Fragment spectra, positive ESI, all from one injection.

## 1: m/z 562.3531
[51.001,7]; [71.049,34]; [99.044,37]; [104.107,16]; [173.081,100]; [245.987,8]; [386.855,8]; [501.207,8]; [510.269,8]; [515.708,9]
Low-mass fragments fit 104.107 C5H14NO+, 99.044 C5H7O2+, 71.049 C4H7O+. Possible markers: 104.107 (choline). Tentative formulas, best first: C35H48NO5+, score 0.17. It comes off at 6.9 min.

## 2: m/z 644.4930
[81.034,4] = C5H5O+; [86.096,1]; [87.044,2]; [89.060,100] = C4H9O2+; [90.063,1]; [131.071,1]; [133.086,54] = C6H13O3+; [134.090,2]; [177.112,18] = C8H17O4+; [221.139,2]; [272.078,1]; [312.048,1]; [312.086,1]; [361.827,1]; [447.349,1]; [459.279,7] = C20H43O11+ loss of C12H27N; [579.710,1]
Likely formula C32H66O11 ([M+NH4]+, ion C32H70NO11+). Likely class: Organooxygen compounds. It comes off at 6.9 min.
Candidates for C32H66O11 [M+NH4]+, with the chance of each: CCCCCCCCCCCCOCCOCCOCCOCCOCCOCCOCCOCCOCCOCCO, p=37%; CC(C)CC(C)CC(CC(C)C)OCCOCCOCCOCCOCCOCCOCCOCCOCCOCCO, p=6%; CCCCCCCCCCC(C)OCCOCCOCCOCCOCCOCCOCCOCCOCCOCCO (in silico), p=4%; not listed, p=53%

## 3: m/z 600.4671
[87.044,6] = C4H7O2+; [89.060,100] = C4H9O2+; [90.063,3]; [131.070,1]; [133.086,64] = C6H13O3+; [134.089,3]; [177.112,18] = C8H17O4+; [221.138,3]; [327.202,1]; [341.307,3]; [371.227,1]; [415.253,12] = C18H39O10+ loss of C12H27N
Likely Polidocanol, CCCCCCCCCCCCOCCOCCOCCOCCOCCOCCOCCOCCOCCO or a close isomer (C30H62O10, [M+NH4]+). Likely class: Organooxygen compounds. It comes off at 6.9 min.
Candidates for C30H62O10 [M+NH4]+, with the chance of each: Polidocanol, CCCCCCCCCCCCOCCOCCOCCOCCOCCOCCOCCOCCOCCO, p=86%; not listed, p=14%

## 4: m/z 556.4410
[87.044,3]; [89.060,100] = C4H9O2+; [90.063,1]; [107.070,1]; [131.070,1]; [133.086,61] = C6H13O3+; [134.089,3]; [177.112,16] = C8H17O4+; [221.138,1]; [283.174,1]; [327.201,1]; [371.227,14] = C16H35O9+ loss of C12H27N; [372.232,1]
Likely Octaethylene glycol monododecyl ether, CCCCCCCCCCCCOCCOCCOCCOCCOCCOCCOCCOCCO or a close isomer (C28H58O9, [M+NH4]+). Likely class: Organooxygen compounds. It comes off at 6.9 min.
Candidates for C28H58O9 [M+NH4]+, with the chance of each: Octaethylene glycol monododecyl ether, CCCCCCCCCCCCOCCOCCOCCOCCOCCOCCOCCOCCO, p=74%; not listed, p=26%

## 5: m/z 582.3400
[57.034,13] = C3H5O+; [57.070,35] = C4H9+; [67.055,4] = C5H7+; [69.070,13] = C5H9+; [71.086,37] = C5H11+; [81.034,4]; [81.070,17] = C6H9+; [83.086,14] = C6H11+; [85.101,24] = C6H13+; [95.086,23] = C7H11+; [97.101,14] = C7H13+; [98.984,17] = H4O4P+; [101.023,23] = C4H5O3+; [109.101,14] = C8H13+; [111.117,6] = C8H15+; [123.116,5] = C9H15+; [142.026,48] = C2H9NO4P+; [155.010,75] = C3H8O5P+; [175.060,39] = C7H11O5+; [198.038,3]; [267.268,5] = C18H35O+; [285.277,4]; [285.962,6]; [310.307,5]; [341.305,83] = C21H41O3+; [441.320,100] = C25H45O6+ loss of C2H8NO4P; [442.324,14]; [471.005,3]; [493.687,3]
A weak lead: PE 22:1;O2, C27H52NO10P, [M+H]+. It comes off at 7.0 min.

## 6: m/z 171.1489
[55.055,4] = C4H7+ loss of C5H12N2O; [68.019,2]; [72.045,67] = C3H6NO+ loss of C6H13N; [72.937,2]; [83.086,14] = C6H11+ loss of C3H8N2O; [88.952,8]; [89.071,90] = C3H9N2O+ loss of C6H10; [89.940,11]; [92.049,2]; [107.950,3]; [116.972,16]; [125.961,3]; [128.949,2]; [129.952,2]; [130.966,17]; [147.946,3]; [147.969,3]; [148.977,46]; [171.149,100] = C9H19N2O+ precursor
Tentatively 3-Cyclohexyl-1,1-dimethylurea, CN(C)C(=O)NC1CCCCC1 (C9H18N2O, [M+H]+). It comes off at 7.0 min.
Candidates for C9H18N2O [M+H]+, with the chance of each: 3-Cyclohexyl-1,1-dimethylurea, CN(C)C(=O)NC1CCCCC1, p=58%; not listed, p=42%

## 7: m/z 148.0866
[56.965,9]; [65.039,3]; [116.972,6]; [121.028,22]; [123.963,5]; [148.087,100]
Ion formula C8H10N3+; adduct and structure open. A better scan would help confirm this. It comes off at 7.0 min.

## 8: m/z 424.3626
[57.070,1]; [71.086,3]; [85.028,1]; [85.101,2]; [87.044,1]; [89.060,100]; [107.070,3]; [133.086,66]; [151.096,5] = C6H15O4+; [177.111,9]; [195.122,5] = C8H19O5+; [239.149,55] = C10H23O6+ loss of C12H27N; [240.152,3]
Likely Laureth-5, CCCCCCCCCCCCOCCOCCOCCOCCOCCO or a close isomer (C22H46O6, [M+NH4]+). Likely class: Organooxygen compounds. It comes off at 7.0 min.
Candidates for C22H46O6 [M+NH4]+, with the chance of each: Laureth-5, CCCCCCCCCCCCOCCOCCOCCOCCOCCO, p=49%; CCCCCCCCCCC(C)OCCOCCOCCOCCOCCO, p=17%; CCCCCCCCCC(CC)OCCOCCOCCOCCOCCO, p=9%; CCCCCCCC(CCCC)OCCOCCOCCOCCOCCO, p=4%; not listed, p=21%

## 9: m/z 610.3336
[57.034,4]; [57.070,18] = C4H9+; [71.086,19] = C5H11+; [81.070,10] = C6H9+; [85.028,75] = C4H5O2+; [85.101,10] = C6H13+; [95.086,6] = C7H11+; [97.101,4] = C7H13+; [109.100,5] = C8H13+; [110.140,4]; [184.073,18] = C5H15NO4P+; [193.861,5]; [228.978,4]; [257.288,5]; [280.125,4]; [341.305,7] = C21H41O3+; [425.326,100] = C25H45O5+ loss of C3H8NO6P; [426.327,16]
A weak lead: PS 22:1;O, C28H52NO11P, [M+H]+. It comes off at 7.0 min.

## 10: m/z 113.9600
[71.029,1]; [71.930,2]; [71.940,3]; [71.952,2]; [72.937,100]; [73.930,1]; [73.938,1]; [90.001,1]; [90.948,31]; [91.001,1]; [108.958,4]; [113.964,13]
Likely inorganic or metal-containing ion. It comes off at 7.0 min.

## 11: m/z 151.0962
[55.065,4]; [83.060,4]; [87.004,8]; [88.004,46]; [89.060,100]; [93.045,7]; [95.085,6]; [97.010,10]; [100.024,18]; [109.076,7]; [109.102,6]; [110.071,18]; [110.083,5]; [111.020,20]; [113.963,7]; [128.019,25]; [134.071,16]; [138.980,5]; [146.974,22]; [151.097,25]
[M+H]+ of C6H14O4, probably Triethylene glycol, OCCOCCOCCO. It comes off at 7.0 min.

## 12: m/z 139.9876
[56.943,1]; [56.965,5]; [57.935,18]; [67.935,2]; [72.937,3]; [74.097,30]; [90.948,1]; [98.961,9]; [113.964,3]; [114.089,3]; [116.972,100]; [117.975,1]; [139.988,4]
Likely inorganic or metal-containing ion. A better scan would help confirm this. It comes off at 7.0 min.

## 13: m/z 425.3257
[57.070,34] = C4H9+; [71.086,22] = C5H11+; [80.948,5]; [81.070,8] = C6H9+; [85.028,100] = C4H5O2+; [85.101,22] = C6H13+; [95.085,11] = C7H11+; [109.101,6] = C8H13+; [133.085,6]; [158.964,8]; [239.148,6]; [278.310,6]; [354.307,5]; [366.265,7]; [425.323,38] = C25H45O5+ precursor
Ion formula probably C25H45O5+. It comes off at 7.1 min.

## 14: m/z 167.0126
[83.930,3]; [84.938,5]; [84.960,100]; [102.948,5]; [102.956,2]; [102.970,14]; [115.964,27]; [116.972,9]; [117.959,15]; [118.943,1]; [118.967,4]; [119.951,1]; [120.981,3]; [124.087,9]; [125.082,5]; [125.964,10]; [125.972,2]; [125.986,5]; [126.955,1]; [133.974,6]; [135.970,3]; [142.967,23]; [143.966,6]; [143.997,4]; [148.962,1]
Likely inorganic or metal-containing ion. It comes off at 7.1 min.

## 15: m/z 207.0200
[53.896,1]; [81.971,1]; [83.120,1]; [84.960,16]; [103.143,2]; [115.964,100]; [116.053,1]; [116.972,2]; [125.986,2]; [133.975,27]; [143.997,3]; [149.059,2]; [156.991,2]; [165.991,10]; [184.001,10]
Likely inorganic or metal-containing ion. It comes off at 7.1 min.

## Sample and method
Organism or sample type: Mus musculus
Instrument: Q Exactive
Preparation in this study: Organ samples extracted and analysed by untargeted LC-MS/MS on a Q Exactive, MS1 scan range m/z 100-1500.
Sex: female
Study: ABX 3D Mouse Plates 22-28
